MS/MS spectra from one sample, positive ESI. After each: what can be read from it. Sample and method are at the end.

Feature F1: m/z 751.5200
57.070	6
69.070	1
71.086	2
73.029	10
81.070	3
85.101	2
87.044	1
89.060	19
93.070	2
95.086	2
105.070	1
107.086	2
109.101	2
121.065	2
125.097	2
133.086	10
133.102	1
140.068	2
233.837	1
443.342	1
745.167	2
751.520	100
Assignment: Ion C37H76NaO13+, likely [M+Na]+ of C37H76O13; structure open. This ion alone may not settle the call. Estimated probability 0.70. Retention time: 284 s.
Annotated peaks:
57.070 C4H9+
69.070 C5H9+
71.086 C5H11+
73.029 C3H5O2+
81.070 C6H9+
85.101 C6H13+
87.044 C4H7O2+
89.060 C4H9O2+
93.070 C7H9+
95.086 C7H11+
105.070 C8H9+
107.086 C8H11+
109.101 C8H13+
121.065 C8H9O+
133.086 C6H13O3+
133.102 C10H13+
751.520 precursor

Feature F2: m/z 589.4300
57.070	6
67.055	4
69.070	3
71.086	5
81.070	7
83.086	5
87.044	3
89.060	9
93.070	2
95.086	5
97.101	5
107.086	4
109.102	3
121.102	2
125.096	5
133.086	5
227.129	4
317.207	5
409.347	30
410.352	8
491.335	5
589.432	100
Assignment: Ion C30H62NaO9+, likely [M+Na]+ of C30H62O9; structure open. This ion alone may not settle the call. Estimated probability 0.75. Retention time: 284 s.
Annotated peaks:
57.070 C4H9+
67.055 C5H7+
69.070 C5H9+
71.086 C5H11+
81.070 C6H9+
83.086 C6H11+
87.044 C4H7O2+
89.060 C4H9O2+
93.070 C7H9+
95.086 C7H11+
97.101 C7H13+
107.086 C8H11+
109.102 C8H13+
133.086 C6H13O3+
227.129 C12H19O4+
589.432 precursor

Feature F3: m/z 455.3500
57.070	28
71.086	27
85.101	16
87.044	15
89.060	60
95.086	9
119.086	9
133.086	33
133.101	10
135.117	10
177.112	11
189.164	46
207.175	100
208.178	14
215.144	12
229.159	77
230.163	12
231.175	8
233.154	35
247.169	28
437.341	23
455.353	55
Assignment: Ion formula probably C30H47O3+. A better scan would help confirm this. Estimated probability 0.65. Retention time: 285 s.
Annotated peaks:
57.070 C4H9+
71.086 C5H11+
85.101 C6H13+
87.044 C4H7O2+
95.086 C7H11+
119.086 C9H11+
133.101 C10H13+
135.117 C10H15+
189.164 C14H21+
207.175 C14H23O+
215.144 C15H19O+
229.159 C16H21O+
231.175 C16H23O+
233.154 C15H21O2+
247.169 C16H23O2+
437.341 C30H45O2+ (loss of H2O)
455.353 precursor

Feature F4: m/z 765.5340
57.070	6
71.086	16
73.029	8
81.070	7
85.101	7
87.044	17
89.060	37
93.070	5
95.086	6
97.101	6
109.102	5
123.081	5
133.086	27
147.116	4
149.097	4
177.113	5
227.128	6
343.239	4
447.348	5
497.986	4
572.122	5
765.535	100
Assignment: Ion formula probably C38H78NaO13+. This ion alone may not settle the call. Estimated probability 0.69. Retention time: 288 s.
Annotated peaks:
57.070 C4H9+
71.086 C5H11+
73.029 C3H5O2+
81.070 C6H9+
85.101 C6H13+
87.044 C4H7O2+
89.060 C4H9O2+
93.070 C7H9+
95.086 C7H11+
97.101 C7H13+
109.102 C8H13+
133.086 C6H13O3+
147.116 C11H15+
149.097 C10H13O+
177.113 C8H17O4+
227.128 C12H19O4+
765.535 precursor

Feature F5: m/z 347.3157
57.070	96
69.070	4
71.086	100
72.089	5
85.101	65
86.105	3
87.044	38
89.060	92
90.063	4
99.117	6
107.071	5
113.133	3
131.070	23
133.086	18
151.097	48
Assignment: Tentatively 2-[2-(2-tetradecoxyethoxy)ethoxy]ethanol, CCCCCCCCCCCCCCOCCOCCOCCO or a related isomer (C20H42O4, [M+H]+). Likely class: Organooxygen compounds. Estimated probability 0.69. Retention time: 289 s.
Ranked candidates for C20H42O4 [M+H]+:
2-[2-(2-tetradecoxyethoxy)ethoxy]ethanol, CCCCCCCCCCCCCCOCCOCCOCCO (69%)
something else (31%)
Annotated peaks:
57.070 C4H9+
69.070 C5H9+
71.086 C5H11+
85.101 C6H13+
87.044 C4H7O2+
99.117 C7H15+
107.071 C4H11O3+
131.070 C6H11O3+
151.097 C6H15O4+ (loss of C14H28)

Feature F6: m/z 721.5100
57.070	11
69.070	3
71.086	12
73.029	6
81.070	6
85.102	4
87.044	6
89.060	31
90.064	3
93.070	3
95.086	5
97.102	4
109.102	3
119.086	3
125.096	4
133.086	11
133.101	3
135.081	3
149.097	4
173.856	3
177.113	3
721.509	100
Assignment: Ion formula probably C36H74NaO12+. This ion alone may not settle the call. Estimated probability 0.61. Retention time: 289 s.
Annotated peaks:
57.070 C4H9+
69.070 C5H9+
71.086 C5H11+
73.029 C3H5O2+
81.070 C6H9+
85.102 C6H13+
87.044 C4H7O2+
89.060 C4H9O2+
93.070 C7H9+
95.086 C7H11+
97.102 C7H13+
109.102 C8H13+
119.086 C9H11+
133.086 C6H13O3+
133.101 C10H13+
135.081 C9H11O+
149.097 C10H13O+
177.113 C8H17O4+
721.509 precursor

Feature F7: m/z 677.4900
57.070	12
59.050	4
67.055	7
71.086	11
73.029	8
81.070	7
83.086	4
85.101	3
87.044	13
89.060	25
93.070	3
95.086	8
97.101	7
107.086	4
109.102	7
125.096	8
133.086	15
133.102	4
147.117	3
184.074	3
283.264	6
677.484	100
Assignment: By mass alone: 147.117 C11H15+, 133.102 C10H13+, 109.102 C8H13+, 107.086 C8H11+, 97.101 C7H13+, 95.086 C7H11+, 93.070 C7H9+, 89.060 C4H9O2+, 87.044 C4H7O2+, 85.101 C6H13+, 83.086 C6H11+, 81.070 C6H9+, 73.029 C3H5O2+, 71.086 C5H11+, 67.055 C5H7+, 59.050 C3H7O+, 57.070 C4H9+. Retention time: 289 s.

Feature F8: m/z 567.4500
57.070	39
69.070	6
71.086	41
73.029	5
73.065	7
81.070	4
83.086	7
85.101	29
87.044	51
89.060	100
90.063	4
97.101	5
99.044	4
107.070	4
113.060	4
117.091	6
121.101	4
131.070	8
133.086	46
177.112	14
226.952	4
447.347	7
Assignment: Ion formula probably C30H63O9+. A better scan would help confirm this. Estimated probability 0.53. Retention time: 289 s.
Ranked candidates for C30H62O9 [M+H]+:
CCCCCCCCCCCCCCOCCOCCOCCOCCOCCOCCOCCOCCO (23%)
something else (77%)
Annotated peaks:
57.070 C4H9+
69.070 C5H9+
71.086 C5H11+
73.029 C3H5O2+
73.065 C4H9O+
81.070 C6H9+
83.086 C6H11+
85.101 C6H13+
87.044 C4H7O2+
89.060 C4H9O2+
97.101 C7H13+
117.091 C6H13O2+
131.070 C6H11O3+
133.086 C6H13O3+
177.112 C8H17O4+

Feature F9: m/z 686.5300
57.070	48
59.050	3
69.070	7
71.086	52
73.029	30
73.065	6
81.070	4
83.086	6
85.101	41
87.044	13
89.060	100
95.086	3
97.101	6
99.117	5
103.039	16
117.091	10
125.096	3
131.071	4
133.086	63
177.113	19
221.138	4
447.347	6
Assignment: By mass alone: 103.039 C4H7O3+, 99.117 C7H15+, 97.101 C7H13+, 89.060 C4H9O2+, 87.044 C4H7O2+, 85.101 C6H13+, 83.086 C6H11+, 73.029 C3H5O2+, 71.086 C5H11+, 69.070 C5H9+, 57.070 C4H9+. Retention time: 290 s.

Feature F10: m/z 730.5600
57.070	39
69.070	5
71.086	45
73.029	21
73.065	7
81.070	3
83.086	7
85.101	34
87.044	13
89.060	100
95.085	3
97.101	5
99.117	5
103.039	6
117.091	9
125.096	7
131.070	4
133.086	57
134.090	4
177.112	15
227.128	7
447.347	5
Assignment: By mass alone: 103.039 C4H7O3+, 99.117 C7H15+, 97.101 C7H13+, 89.060 C4H9O2+, 87.044 C4H7O2+, 85.101 C6H13+, 83.086 C6H11+, 73.029 C3H5O2+, 71.086 C5H11+, 69.070 C5H9+, 57.070 C4H9+. Retention time: 290 s.

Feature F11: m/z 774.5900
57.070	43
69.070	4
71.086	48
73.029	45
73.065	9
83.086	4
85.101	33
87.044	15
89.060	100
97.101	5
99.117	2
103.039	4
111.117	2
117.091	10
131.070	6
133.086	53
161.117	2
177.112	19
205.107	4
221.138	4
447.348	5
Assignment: Ion C39H84NO13+, likely [M+NH4]+ of C39H80O13; structure open. Estimated probability 0.79. Retention time: 290 s.
Ranked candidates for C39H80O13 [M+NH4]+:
CCCCCCCCCCCCCCCOCCOCCOCCOCCOCCOCCOCCOCCOCCOCCOCCOCCO (8%)
CCCCCCCCCCCCCOCC(C)OCC(C)OCCOCCOCCOCCOCCOCCOCCOCCOCCOCCO (in silico) (3%)
CCCCCCCCCCCCOCC(C)OCC(C)OCC(C)OCCOCCOCCOCCOCCOCCOCCOCCOCCO (in silico) (3%)
something else (86%)
Annotated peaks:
57.070 C4H9+
69.070 C5H9+
71.086 C5H11+
73.029 C3H5O2+
73.065 C4H9O+
83.086 C6H11+
85.101 C6H13+
87.044 C4H7O2+
89.060 C4H9O2+
97.101 C7H13+
117.091 C6H13O2+
131.070 C6H11O3+
133.086 C6H13O3+
177.112 C8H17O4+

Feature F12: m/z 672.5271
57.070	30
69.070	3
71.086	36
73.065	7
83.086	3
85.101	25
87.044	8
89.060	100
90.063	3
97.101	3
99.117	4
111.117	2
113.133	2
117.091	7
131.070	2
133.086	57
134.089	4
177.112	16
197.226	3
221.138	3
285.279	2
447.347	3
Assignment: Tentatively CCCCCCCCCCCCCCOCCOCCOCCOCCOCCOCCOCCOCCOCCOCCO or a related isomer (C34H70O11, [M+NH4]+). Likely class: Organooxygen compounds. Estimated probability 0.59. Retention time: 291 s.
Ranked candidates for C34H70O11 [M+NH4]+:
CCCCCCCCCCCCCCOCCOCCOCCOCCOCCOCCOCCOCCOCCOCCO (59%)
something else (41%)
Annotated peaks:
57.070 C4H9+
71.086 C5H11+
73.065 C4H9O+
85.101 C6H13+
87.044 C4H7O2+
89.060 C4H9O2+
99.117 C7H15+
117.091 C6H13O2+
133.086 C6H13O3+
177.112 C8H17O4+

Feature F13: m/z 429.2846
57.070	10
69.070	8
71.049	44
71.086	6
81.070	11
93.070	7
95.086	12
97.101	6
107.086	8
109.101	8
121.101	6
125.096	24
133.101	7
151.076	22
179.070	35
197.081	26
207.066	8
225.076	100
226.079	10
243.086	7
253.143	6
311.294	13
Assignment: Ion C23H41O7+, likely [M+H]+ of C23H40O7; structure open. Estimated probability 0.86. Retention time: 291 s.
Annotated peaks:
57.070 C4H9+
69.070 C5H9+
71.049 C4H7O+
71.086 C5H11+
81.070 C6H9+
93.070 C7H9+
95.086 C7H11+
97.101 C7H13+
107.086 C8H11+
109.101 C8H13+
133.101 C10H13+
151.076 C9H11O2+
179.070 C10H11O3+
197.081 C10H13O4+
207.066 C11H11O4+
225.076 C11H13O5+
243.086 C11H15O6+ (loss of C12H26O)
253.143 C14H21O4+ (loss of C9H20O3)
311.294 C20H39O2+ (loss of C3H2O5)

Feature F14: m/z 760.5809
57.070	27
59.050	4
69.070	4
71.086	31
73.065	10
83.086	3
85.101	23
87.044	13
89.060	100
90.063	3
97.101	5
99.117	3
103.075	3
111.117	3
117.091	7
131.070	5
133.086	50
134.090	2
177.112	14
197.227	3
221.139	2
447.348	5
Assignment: Tentatively CCCCCCCCCCCCCCOCCOCCOCCOCCOCCOCCOCCOCCOCCOCCOCCOCCO or a related isomer (C38H78O13, [M+NH4]+). Likely class: Organooxygen compounds. Estimated probability 0.53. Retention time: 292 s.
Ranked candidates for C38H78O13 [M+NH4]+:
CCCCCCCCCCCCCCOCCOCCOCCOCCOCCOCCOCCOCCOCCOCCOCCOCCO (53%)
something else (47%)
Annotated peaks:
57.070 C4H9+
71.086 C5H11+
73.065 C4H9O+
85.101 C6H13+
87.044 C4H7O2+
89.060 C4H9O2+
97.101 C7H13+
117.091 C6H13O2+
131.070 C6H11O3+
133.086 C6H13O3+
177.112 C8H17O4+

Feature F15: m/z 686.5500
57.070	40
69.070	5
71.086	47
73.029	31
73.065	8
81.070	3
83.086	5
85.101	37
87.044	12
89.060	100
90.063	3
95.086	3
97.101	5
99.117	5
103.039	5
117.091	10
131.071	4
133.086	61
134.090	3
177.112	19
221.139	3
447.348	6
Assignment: By mass alone: 99.117 C7H15+, 89.060 C4H9O2+, 87.044 C4H7O2+, 85.101 C6H13+, 83.086 C6H11+, 73.029 C3H5O2+, 71.086 C5H11+, 69.070 C5H9+, 57.070 C4H9+. Retention time: 292 s.

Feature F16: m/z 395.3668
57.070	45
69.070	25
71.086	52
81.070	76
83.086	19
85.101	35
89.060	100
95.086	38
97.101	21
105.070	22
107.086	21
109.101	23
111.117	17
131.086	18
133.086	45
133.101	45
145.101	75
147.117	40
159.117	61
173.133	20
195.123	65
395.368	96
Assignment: Ion formula probably C29H47+. A better scan would help confirm this. Estimated probability 0.87. Retention time: 292 s.
Annotated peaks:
57.070 C4H9+
69.070 C5H9+
71.086 C5H11+
81.070 C6H9+
83.086 C6H11+
85.101 C6H13+
95.086 C7H11+
97.101 C7H13+
105.070 C8H9+
107.086 C8H11+
109.101 C8H13+
111.117 C8H15+
131.086 C10H11+
133.101 C10H13+
145.101 C11H13+
147.117 C11H15+
159.117 C12H15+
173.133 C13H17+
395.368 precursor

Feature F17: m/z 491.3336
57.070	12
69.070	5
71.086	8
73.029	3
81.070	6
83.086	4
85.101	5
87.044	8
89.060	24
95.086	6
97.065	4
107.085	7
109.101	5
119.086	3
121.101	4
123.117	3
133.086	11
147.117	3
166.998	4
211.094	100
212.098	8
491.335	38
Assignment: By mass alone: 109.101 C8H13+, 107.085 C8H11+, 95.086 C7H11+, 89.060 C4H9O2+, 87.044 C4H7O2+, 85.101 C6H13+, 81.070 C6H9+, 71.086 C5H11+, 57.070 C4H9+. Tentative formulas, best first: C27H48NaO6+ (score 0.16, explains 95%). Retention time: 292 s.

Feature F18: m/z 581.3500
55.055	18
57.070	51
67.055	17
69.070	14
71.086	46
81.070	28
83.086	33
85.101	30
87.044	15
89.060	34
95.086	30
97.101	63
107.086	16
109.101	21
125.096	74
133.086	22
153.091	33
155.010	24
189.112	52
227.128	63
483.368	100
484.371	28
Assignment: Probably PA 25:1;O2, C28H53O10P, as [M+H]+. Estimated probability 0.85. Retention time: 292 s.
Annotated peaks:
55.055 C4H7+
57.070 C4H9+
67.055 C5H7+
69.070 C5H9+
71.086 C5H11+
81.070 C6H9+
83.086 C6H11+
85.101 C6H13+
87.044 C4H7O2+
89.060 C4H9O2+
95.086 C7H11+
97.101 C7H13+
107.086 C8H11+
109.101 C8H13+
133.086 C6H13O3+
153.091 C9H13O2+
155.010 C3H8O5P+
189.112 C9H17O4+
227.128 C12H19O4+
483.368 C28H51O6+ (loss of H3PO4)

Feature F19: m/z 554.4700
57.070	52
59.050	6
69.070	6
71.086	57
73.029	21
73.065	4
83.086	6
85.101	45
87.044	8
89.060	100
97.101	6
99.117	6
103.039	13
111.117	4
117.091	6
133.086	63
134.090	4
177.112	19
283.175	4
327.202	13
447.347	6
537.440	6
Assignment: By mass alone: 103.039 C4H7O3+, 99.117 C7H15+, 97.101 C7H13+, 89.060 C4H9O2+, 87.044 C4H7O2+, 85.101 C6H13+, 83.086 C6H11+, 73.029 C3H5O2+, 71.086 C5H11+, 69.070 C5H9+, 59.050 C3H7O+, 57.070 C4H9+. Retention time: 292 s.

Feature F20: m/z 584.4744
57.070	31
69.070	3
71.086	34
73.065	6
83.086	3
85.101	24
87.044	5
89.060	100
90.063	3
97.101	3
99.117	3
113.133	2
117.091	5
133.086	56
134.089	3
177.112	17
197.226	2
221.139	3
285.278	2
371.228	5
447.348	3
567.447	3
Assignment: Tentatively CCCCCCCCCCCCCCOCCOCCOCCOCCOCCOCCOCCOCCO or a related isomer (C30H62O9, [M+NH4]+). Estimated probability 0.51. Retention time: 292 s.
Ranked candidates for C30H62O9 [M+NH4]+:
CCCCCCCCCCCCCCOCCOCCOCCOCCOCCOCCOCCOCCO (51%)
something else (49%)
Annotated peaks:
57.070 C4H9+
71.086 C5H11+
73.065 C4H9O+
85.101 C6H13+
87.044 C4H7O2+
89.060 C4H9O2+
117.091 C6H13O2+
133.086 C6H13O3+
177.112 C8H17O4+
371.228 C16H35O9+

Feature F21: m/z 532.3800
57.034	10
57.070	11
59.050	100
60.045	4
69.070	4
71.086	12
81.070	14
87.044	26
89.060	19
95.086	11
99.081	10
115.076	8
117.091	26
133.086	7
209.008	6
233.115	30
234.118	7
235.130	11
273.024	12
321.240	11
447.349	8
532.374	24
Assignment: Ion formula probably C26H55NNaO8+. This ion alone may not settle the call. Estimated probability 0.86. Retention time: 293 s.
Annotated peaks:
57.034 C3H5O+
57.070 C4H9+
59.050 C3H7O+
60.045 C2H6NO+
69.070 C5H9+
71.086 C5H11+
81.070 C6H9+
87.044 C4H7O2+
89.060 C4H9O2+
95.086 C7H11+
99.081 C6H11O+
115.076 C6H11O2+
117.091 C6H13O2+
133.086 C6H13O3+

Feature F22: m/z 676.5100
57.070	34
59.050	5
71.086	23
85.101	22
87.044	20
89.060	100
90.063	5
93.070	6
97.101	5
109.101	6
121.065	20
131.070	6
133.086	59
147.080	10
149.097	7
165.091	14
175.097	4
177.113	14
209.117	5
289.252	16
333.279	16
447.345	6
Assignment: By mass alone: 149.097 C10H13O+, 109.101 C8H13+, 93.070 C7H9+, 89.060 C4H9O2+, 87.044 C4H7O2+, 85.101 C6H13+, 71.086 C5H11+, 59.050 C3H7O+, 57.070 C4H9+. Retention time: 293 s.

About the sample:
Sample origin: Homo sapiens
Acquired on: Q Exactive
Run details: extract: ethanol-water (9:1); method: C18 reverse phase, positive ESI, Q Exactive; material: arm skin swab; time: day 2
MassIVE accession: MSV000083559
